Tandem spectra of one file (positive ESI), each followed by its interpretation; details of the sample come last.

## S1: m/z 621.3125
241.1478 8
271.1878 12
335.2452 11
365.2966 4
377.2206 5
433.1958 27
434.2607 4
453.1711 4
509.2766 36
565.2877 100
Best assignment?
Ion formula C33H51O7P2+; adduct and structure open. A better scan would help confirm this. tR 4882 s.

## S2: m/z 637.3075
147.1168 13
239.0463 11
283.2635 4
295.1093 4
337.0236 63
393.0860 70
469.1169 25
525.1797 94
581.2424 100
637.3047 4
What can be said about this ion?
Best ion formula, uncertain: C33H51O8P2+. (p = 0.58). tR 4883 s.
Possible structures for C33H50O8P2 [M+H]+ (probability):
CC(C)(C)c1ccc(OP2(=O)OCC3(CO2)COP(=O)(Oc2ccc(C(C)(C)C)cc2C(C)(C)C)OC3)c(C(C)(C)C)c1 28%
not listed 72%

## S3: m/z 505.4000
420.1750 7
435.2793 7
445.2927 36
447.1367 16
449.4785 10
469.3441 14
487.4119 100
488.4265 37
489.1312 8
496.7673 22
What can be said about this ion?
Best ion formula, uncertain: C30H53N2O4+. A better scan would help confirm this. Some main peaks are unassigned, so the spectrum may be mixed. tR 4944 s.

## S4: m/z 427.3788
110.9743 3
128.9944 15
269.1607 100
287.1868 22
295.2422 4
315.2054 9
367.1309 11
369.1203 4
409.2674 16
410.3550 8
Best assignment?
Ion formula C26H51O4+; adduct and structure open. A better scan would help confirm this. Some main peaks are unassigned, so the spectrum may be mixed. tR 5301 s.

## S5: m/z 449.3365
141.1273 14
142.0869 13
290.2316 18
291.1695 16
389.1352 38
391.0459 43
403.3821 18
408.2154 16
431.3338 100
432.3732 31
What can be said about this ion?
Fragments with one fitting formula: 142.0869 C7H12NO2+, 141.1273 C9H17O+. tR 5330 s.

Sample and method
Source: Homo sapiens
Instrument: LTQ Orbitrap Velos
Study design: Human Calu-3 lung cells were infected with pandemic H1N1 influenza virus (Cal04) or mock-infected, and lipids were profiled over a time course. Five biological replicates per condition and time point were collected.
Material: cultured lung cells, lipid extract
Strain: Calu-3
Method: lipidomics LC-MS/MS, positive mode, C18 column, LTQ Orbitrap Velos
Time: 7 h
Extract: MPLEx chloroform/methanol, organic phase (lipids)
Treatment: mock infection
Project: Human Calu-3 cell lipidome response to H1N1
